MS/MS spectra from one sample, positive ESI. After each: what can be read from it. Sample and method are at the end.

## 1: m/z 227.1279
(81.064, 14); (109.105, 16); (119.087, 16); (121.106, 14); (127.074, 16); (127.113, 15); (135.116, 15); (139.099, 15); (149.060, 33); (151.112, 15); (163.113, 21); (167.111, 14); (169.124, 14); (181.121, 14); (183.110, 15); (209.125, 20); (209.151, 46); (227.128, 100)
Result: Tentative composition C12H19O4+. Elutes at 222 s.

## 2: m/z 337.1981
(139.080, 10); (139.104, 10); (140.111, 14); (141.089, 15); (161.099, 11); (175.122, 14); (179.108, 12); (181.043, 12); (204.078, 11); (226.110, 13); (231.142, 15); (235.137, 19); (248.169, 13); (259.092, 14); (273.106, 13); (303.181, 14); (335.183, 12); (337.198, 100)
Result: Tentative composition C17H30NaO5+. This ion alone may not settle the call. Elutes at 223 s.

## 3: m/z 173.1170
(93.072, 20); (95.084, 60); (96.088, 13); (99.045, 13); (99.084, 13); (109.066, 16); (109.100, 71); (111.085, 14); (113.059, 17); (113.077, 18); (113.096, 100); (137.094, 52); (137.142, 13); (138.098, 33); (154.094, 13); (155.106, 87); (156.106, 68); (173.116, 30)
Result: C9H17O3+; most likely C9H16O3 as [M+H]+. No structure assigned. Elutes at 215 s.
Peak assignments: m/z 173.116 precursor; m/z 155.106 C9H15O2+ (H2O lost); m/z 137.094 C9H13O+ (2 H2O lost); m/z 113.096 C7H13O+ (C2H4O2 lost); m/z 113.059 C6H9O2+ (C3H8O lost); m/z 109.100 C8H13+ (CH2O2 + H2O lost); m/z 109.066 C7H9O+ (C2H8O2 lost); m/z 99.045 C5H7O2+ (C4H10O lost); m/z 95.084 C7H11+ (C2H6O3 lost); m/z 93.072 C7H9+ (C2H8O3 lost)

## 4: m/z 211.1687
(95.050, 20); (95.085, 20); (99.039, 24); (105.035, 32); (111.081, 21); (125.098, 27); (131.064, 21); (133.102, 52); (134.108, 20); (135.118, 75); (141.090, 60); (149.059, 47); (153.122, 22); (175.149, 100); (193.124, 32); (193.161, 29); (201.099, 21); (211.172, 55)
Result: Ion formula C13H23O2+; adduct and structure open. Elutes at 237 s.

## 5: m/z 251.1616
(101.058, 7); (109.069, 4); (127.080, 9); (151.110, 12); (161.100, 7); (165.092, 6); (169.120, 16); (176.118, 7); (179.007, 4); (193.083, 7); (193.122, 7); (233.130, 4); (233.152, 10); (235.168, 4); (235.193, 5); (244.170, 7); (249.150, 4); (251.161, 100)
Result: Ion formula C15H23O3+; adduct and structure open. A better scan would help confirm this. Elutes at 234 s.

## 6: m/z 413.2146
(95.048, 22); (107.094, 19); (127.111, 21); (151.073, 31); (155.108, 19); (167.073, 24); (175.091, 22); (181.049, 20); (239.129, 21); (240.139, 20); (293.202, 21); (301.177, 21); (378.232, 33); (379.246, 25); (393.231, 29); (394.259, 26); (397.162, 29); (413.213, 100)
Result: Ion formula C19H34NaO8+; adduct and structure open. This ion alone may not settle the call. Elutes at 234 s.

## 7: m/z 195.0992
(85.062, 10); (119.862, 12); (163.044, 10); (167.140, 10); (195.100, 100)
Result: Tentative composition C9H16NaO3+. A better scan would help confirm this. Elutes at 225 s.

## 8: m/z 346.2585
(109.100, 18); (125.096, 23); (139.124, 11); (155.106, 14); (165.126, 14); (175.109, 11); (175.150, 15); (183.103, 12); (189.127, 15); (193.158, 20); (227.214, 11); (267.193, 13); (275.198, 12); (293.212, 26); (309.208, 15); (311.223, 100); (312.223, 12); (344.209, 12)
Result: Tentative composition C18H36NO5+. Elutes at 232 s.
Peak assignments: m/z 311.223 C18H31O4+ (H2O + NH3 lost); m/z 293.212 C18H29O3+ (2 H2O + NH3 lost); m/z 275.198 C18H27O2+ (H9NO3 lost); m/z 267.193 C16H27O3+ (C2H9NO2 lost); m/z 189.127 C13H17O+; m/z 183.103 C10H15O3+; m/z 175.150 C13H19+; m/z 165.126 C11H17O+; m/z 155.106 C9H15O2+; m/z 125.096 C8H13O+; m/z 109.100 C8H13+

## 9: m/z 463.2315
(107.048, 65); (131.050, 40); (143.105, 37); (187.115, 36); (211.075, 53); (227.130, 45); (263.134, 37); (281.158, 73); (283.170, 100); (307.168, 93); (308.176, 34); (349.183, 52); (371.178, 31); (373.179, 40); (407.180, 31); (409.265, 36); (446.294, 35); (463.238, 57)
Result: [M+H]+ of C25H34O8; a weak lead is OCC1OC(OC(CCCCc2ccc(O)cc2)CCc2ccc(O)cc2)C(O)C(O)C1O or something close to it. A better scan would help confirm this. Elutes at 218 s.
Peak assignments: m/z 463.238 precursor; m/z 373.179 C25H25O3+ (H10O5 lost); m/z 283.170 C19H23O2+; m/z 281.158 C12H25O7+; m/z 227.130 C12H19O4+; m/z 211.075 C14H11O2+; m/z 143.105 C8H15O2+; m/z 131.050 C9H7O+; m/z 107.048 C7H7O+
Chance of each structure for C25H34O8 [M+H]+: OCC1OC(OC(CCCCc2ccc(O)cc2)CCc2ccc(O)cc2)C(O)C(O)C1O (0.22); not listed (0.78)

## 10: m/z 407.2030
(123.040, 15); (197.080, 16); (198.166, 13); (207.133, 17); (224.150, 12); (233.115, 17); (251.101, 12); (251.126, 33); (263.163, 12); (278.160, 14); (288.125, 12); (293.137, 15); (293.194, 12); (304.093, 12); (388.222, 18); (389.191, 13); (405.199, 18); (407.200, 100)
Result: Tentative composition C20H32NaO7+. This spectrum alone may not be enough to confirm it. Elutes at 222 s.

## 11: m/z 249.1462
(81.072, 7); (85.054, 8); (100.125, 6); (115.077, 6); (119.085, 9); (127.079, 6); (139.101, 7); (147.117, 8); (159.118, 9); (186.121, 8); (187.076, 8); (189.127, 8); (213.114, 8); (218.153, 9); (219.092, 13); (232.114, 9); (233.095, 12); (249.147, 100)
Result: Tentative composition C13H22NaO3+. This ion alone may not settle the call. Elutes at 214 s.

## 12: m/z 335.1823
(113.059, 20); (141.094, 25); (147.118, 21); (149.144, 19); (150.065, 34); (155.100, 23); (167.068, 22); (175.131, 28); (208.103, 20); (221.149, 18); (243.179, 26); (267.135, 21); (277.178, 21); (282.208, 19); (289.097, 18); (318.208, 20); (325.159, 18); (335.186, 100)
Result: Tentative composition C17H28NaO5+. This ion alone may not settle the call. Elutes at 233 s.

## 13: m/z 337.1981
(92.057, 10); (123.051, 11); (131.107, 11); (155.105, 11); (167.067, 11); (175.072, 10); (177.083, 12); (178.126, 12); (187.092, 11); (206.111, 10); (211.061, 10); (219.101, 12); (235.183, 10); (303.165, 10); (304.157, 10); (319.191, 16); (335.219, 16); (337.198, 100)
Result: Tentative composition C15H25N6O3+. A better scan would help confirm this. Elutes at 235 s.
Peak assignments: m/z 337.198 precursor; m/z 319.191 C15H23N6O2+ (H2O lost); m/z 175.072 C7H7N6+; m/z 131.107 C7H15O2+

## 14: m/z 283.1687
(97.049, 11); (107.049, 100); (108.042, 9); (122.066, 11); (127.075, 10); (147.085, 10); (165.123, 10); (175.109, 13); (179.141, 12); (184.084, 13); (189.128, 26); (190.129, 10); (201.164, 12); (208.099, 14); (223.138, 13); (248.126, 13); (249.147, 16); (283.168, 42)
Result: Tentative composition C19H23O2+. Elutes at 218 s.
Peak assignments: m/z 283.168 precursor; m/z 201.164 C15H21+ (C4H2O2 lost); m/z 189.128 C13H17O+ (C6H6O lost); m/z 127.075 C7H11O2+; m/z 107.049 C7H7O+

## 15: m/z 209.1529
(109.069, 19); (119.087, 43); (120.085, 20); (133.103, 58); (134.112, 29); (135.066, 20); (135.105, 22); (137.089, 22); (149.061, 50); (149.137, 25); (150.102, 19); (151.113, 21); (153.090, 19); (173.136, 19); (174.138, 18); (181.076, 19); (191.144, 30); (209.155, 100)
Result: C13H21O2+; most likely C13H20O2 as [M+H]+. No structure assigned. Elutes at 219 s.

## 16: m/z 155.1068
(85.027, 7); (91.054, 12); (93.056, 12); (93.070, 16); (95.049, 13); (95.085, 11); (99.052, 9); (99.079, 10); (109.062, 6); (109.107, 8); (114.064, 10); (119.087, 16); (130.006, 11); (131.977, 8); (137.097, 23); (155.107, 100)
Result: C9H15O2+; most likely C9H14O2 as [M+H]+. No structure assigned. Elutes at 226 s.
Peak assignments: m/z 155.107 precursor; m/z 137.097 C9H13O+ (H2O lost); m/z 119.087 C9H11+ (2 H2O lost); m/z 99.079 C6H11O+ (C3H4O lost); m/z 95.085 C7H11+ (C2H4O2 lost); m/z 95.049 C6H7O+ (C3H8O lost); m/z 93.070 C7H9+ (C2H6O2 lost); m/z 91.054 C7H7+ (C2H8O2 lost); m/z 85.027 C4H5O2+ (C5H10 lost)
Chance of each structure for C9H14O2 [M+H]+: Octahydrocoumarin, trans-(-)-, O=C1CCC2CCCCC2O1 (0.26); 3-methyl-2-oxabicyclo[3.3.1]nonan-7-one, CC1CC2CC(=O)CC(C2)O1 (0.11); CC1CC2CC(CCC2=O)O1 (in silico) (0.03); not listed (0.60)

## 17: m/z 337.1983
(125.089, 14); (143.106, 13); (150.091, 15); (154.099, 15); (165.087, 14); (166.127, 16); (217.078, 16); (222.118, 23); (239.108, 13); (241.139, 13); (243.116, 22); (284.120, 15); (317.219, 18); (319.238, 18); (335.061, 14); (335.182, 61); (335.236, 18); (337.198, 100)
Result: Tentative composition C17H30NaO5+. This ion alone may not settle the call. Elutes at 225 s.

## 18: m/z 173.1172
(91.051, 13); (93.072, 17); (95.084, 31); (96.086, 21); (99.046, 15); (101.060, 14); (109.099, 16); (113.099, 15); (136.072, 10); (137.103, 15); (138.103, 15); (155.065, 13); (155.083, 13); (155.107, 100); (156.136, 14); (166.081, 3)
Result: C9H17O3+; most likely C9H16O3 as [M+H]+. No structure assigned. Elutes at 227 s.
Peak assignments: m/z 155.107 C9H15O2+ (H2O lost); m/z 101.060 C5H9O2+ (C4H8O lost); m/z 95.084 C7H11+ (C2H6O3 lost)

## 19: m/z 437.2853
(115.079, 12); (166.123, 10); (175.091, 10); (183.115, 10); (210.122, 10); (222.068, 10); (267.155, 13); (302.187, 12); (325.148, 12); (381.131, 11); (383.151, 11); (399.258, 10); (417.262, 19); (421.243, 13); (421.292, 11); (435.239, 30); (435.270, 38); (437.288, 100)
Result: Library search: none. No confident formula. Elutes at 233 s.

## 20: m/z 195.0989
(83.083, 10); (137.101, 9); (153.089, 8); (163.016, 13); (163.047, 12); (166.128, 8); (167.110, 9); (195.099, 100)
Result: Tentative composition C9H16NaO3+. A better scan would help confirm this. Elutes at 224 s.

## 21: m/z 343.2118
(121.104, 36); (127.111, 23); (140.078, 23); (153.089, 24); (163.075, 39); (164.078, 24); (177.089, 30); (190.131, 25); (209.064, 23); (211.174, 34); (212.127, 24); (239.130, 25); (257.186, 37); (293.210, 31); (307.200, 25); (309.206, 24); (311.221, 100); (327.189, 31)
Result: Tentative composition C18H31O6+. This spectrum alone may not be enough to confirm it. Much of the strong signal is not assigned to this ion. Elutes at 231 s.

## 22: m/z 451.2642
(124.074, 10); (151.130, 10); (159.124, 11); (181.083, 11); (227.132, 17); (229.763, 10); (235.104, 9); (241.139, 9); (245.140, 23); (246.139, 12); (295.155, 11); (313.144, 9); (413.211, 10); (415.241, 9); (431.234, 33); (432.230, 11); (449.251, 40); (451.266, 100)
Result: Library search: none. No confident formula. Losses from the precursor: 2 H2O to 415.241. Elutes at 227 s.

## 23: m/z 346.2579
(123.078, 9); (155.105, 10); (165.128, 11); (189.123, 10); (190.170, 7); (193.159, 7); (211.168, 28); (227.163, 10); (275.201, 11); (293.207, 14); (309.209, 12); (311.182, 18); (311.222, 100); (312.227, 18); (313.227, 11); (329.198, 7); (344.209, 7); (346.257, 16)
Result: Tentative composition C18H36NO5+. A better scan would help confirm this. Elutes at 228 s.
Peak assignments: m/z 346.257 precursor; m/z 311.222 C18H31O4+ (H2O + NH3 lost); m/z 275.201 C18H27O2+ (H9NO3 lost); m/z 227.163 C13H23O3+; m/z 211.168 C13H23O2+; m/z 165.128 C11H17O+; m/z 155.105 C9H15O2+
Chance of each structure for C18H32O5 [M+NH4]+: CCCCCC1CCCCCC(O)CC(O)C(O)C=CC(=O)O1 (0.14); not listed (0.86)

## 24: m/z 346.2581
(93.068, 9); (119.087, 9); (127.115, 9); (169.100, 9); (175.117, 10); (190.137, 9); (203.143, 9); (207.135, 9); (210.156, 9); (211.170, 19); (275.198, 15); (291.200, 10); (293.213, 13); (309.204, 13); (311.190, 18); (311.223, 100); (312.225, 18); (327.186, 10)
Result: Tentative composition C18H36NO5+. A better scan would help confirm this. Elutes at 227 s.
Peak assignments: m/z 311.223 C18H31O4+ (H2O + NH3 lost); m/z 293.213 C18H29O3+ (2 H2O + NH3 lost); m/z 275.198 C18H27O2+ (H9NO3 lost); m/z 211.170 C13H23O2+; m/z 169.100 C13H13+; m/z 119.087 C9H11+; m/z 93.068 C7H9+
Chance of each structure for C18H32O5 [M+NH4]+: CCCCCC1CCCCCC(O)CC(O)C(O)C=CC(=O)O1 (0.14); not listed (0.86)

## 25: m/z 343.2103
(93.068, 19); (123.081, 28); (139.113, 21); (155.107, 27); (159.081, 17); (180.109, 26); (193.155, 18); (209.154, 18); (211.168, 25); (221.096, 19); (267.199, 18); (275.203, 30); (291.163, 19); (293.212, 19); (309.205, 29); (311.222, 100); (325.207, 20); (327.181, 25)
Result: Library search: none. No confident formula. Losses from the precursor: C5H8O4 to 211.168. Small ions: 139.113 C9H15O+. Elutes at 228 s.

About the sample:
Mass spectrometer: maXis
This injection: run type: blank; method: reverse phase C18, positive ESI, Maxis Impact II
Dataset: Lululemon clothes study
